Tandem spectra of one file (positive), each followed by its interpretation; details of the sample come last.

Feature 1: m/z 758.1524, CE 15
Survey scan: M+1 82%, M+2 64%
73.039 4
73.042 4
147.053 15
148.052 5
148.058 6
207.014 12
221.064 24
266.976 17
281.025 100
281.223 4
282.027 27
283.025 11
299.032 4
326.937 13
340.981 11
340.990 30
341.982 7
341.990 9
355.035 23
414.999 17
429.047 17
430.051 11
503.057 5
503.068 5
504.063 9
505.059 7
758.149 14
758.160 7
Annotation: Formula: undetermined. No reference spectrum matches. Retention time: 0.1 min.

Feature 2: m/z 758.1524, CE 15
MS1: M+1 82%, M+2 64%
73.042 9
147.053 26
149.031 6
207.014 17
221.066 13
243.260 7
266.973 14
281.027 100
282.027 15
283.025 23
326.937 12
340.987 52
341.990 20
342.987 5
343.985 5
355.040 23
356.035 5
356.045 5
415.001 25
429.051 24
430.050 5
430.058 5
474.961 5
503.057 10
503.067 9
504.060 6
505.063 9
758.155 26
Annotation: Tentative formulas, best first: C41H28NO14+ 0.11. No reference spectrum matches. Retention time: 0.1 min.

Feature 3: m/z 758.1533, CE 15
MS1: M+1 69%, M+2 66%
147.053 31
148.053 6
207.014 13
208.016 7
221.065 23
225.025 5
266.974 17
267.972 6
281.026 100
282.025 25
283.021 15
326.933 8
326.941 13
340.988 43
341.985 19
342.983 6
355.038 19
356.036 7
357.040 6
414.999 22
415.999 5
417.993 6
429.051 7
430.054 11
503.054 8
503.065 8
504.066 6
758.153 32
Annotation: Formula: undetermined. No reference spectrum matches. Retention time: 0.4 min.

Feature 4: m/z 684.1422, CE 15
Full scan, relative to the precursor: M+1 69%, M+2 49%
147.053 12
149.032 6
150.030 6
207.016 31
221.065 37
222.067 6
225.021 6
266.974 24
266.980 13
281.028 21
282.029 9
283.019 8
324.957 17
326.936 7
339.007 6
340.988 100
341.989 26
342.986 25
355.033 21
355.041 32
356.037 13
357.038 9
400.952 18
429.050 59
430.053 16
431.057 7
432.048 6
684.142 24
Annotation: Formula: undetermined. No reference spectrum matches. Retention time: 0.6 min.

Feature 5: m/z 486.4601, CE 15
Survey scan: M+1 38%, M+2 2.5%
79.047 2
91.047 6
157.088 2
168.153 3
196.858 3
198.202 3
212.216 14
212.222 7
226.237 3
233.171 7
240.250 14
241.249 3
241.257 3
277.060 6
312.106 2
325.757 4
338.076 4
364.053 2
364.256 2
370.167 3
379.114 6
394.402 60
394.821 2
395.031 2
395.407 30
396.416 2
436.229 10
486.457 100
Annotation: Tentative formulas, best first: C33H60NO+ 0.08. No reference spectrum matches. Retention time: 0.6 min.

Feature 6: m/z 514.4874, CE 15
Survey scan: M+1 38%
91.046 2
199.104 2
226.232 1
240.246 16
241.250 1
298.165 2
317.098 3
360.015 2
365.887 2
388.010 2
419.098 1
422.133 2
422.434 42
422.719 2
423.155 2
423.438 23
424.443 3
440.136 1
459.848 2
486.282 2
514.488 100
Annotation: Tentative formulas, best first: C31H64NO4+ 0.24. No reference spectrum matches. Retention time: 0.7 min.

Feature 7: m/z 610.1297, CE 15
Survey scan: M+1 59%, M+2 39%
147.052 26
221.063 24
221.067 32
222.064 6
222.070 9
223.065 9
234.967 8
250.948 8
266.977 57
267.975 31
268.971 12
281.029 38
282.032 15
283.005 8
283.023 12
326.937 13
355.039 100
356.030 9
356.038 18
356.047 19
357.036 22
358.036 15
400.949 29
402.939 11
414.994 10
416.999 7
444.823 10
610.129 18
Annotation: Tentative formulas, best first: C27H29ClNO13+ 0.11. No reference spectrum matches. Retention time: 0.8 min.

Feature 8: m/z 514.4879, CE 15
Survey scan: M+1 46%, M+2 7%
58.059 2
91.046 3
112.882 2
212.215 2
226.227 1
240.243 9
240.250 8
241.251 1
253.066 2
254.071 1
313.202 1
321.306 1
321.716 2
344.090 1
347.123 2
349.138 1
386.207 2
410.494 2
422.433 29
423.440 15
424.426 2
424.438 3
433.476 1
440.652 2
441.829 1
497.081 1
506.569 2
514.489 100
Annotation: Tentative formulas, best first: C31H64NO4+ 0.11. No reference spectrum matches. Retention time: 0.9 min.

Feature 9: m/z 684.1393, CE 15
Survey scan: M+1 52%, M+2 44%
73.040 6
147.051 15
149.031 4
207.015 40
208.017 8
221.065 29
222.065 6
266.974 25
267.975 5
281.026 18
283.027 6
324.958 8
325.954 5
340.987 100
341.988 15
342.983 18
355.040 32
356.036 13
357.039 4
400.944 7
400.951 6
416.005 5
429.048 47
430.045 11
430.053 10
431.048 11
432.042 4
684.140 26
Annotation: Formula: undetermined. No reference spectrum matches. Retention time: 0.9 min.

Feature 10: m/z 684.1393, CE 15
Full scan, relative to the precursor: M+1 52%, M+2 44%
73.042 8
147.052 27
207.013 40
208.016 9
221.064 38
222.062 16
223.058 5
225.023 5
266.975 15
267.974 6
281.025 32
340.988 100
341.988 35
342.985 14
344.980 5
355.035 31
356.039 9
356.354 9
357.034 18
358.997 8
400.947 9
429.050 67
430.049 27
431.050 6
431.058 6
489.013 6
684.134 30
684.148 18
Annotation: Tentative formulas, best first: C28H30NO19+ 0.37. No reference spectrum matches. Retention time: 1.0 min.

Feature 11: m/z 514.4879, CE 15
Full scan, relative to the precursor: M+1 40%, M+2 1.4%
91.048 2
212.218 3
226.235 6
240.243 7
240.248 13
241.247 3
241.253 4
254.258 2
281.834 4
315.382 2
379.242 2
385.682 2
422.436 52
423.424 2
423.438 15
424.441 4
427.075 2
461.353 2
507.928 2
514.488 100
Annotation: Tentative formulas, best first: C31H64NO4+ 0.14. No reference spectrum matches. Retention time: 1.2 min.

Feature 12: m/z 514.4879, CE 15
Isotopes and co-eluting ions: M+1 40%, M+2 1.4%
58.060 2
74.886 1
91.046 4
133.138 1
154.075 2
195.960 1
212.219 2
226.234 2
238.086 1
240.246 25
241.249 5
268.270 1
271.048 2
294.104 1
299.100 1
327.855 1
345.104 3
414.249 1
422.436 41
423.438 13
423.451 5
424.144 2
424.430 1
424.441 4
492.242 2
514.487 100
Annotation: Tentative formulas, best first: C31H64NO4+ 0.15. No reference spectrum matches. Retention time: 1.3 min.

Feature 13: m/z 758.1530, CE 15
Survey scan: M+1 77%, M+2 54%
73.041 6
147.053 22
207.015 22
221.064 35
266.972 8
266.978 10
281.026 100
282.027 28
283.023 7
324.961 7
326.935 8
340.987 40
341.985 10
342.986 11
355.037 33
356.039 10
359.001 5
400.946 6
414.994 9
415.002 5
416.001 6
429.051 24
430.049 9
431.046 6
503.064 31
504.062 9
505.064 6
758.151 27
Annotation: Formula: undetermined. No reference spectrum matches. Retention time: 1.3 min.

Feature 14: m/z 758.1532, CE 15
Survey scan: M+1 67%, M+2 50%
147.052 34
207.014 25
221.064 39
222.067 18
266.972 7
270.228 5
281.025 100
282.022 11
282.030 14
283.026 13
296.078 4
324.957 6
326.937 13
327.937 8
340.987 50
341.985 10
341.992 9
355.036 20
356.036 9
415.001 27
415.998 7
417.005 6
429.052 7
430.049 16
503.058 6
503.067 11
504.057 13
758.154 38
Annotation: Formula: undetermined. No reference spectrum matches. Retention time: 1.5 min.

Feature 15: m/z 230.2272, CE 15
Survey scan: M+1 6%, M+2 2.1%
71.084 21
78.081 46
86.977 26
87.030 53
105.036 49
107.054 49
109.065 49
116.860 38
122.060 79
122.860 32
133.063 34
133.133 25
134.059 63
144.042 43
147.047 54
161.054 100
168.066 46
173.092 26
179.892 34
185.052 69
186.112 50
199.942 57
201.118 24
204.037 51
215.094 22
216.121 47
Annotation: Formula: undetermined. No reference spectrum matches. Retention time: 1.5 min.

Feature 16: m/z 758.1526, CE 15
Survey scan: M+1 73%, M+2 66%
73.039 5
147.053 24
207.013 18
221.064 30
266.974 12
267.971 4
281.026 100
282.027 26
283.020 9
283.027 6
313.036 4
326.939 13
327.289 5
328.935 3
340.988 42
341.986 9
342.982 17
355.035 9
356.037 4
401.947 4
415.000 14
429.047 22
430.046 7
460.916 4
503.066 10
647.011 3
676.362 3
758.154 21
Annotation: Formula: undetermined. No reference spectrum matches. Retention time: 1.9 min.

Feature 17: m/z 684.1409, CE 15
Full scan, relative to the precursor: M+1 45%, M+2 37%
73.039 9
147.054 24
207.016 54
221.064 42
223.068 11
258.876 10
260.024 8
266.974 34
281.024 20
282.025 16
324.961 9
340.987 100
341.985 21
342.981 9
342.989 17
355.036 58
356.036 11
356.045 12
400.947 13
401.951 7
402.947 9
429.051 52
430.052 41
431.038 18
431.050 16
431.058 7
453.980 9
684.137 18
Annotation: Tentative formulas, best first: C28H30NO19+ 0.37. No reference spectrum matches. Retention time: 1.9 min.

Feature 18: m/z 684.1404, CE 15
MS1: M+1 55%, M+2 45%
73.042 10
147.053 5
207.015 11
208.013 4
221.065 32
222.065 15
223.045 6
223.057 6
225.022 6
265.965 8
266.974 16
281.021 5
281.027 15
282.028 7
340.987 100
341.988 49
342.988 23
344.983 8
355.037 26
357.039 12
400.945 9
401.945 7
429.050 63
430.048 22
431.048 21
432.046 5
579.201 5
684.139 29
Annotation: Tentative formulas, best first: C28H30NO19+ 0.39. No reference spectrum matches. Retention time: 2.1 min.

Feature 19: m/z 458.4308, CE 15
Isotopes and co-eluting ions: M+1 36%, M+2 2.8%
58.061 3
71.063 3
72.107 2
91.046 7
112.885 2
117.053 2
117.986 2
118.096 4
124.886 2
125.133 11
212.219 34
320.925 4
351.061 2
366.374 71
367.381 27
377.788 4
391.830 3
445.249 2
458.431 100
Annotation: Formula: undetermined. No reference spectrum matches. Retention time: 2.1 min.

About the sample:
Acquired on: Waters SYNAPT G2-S
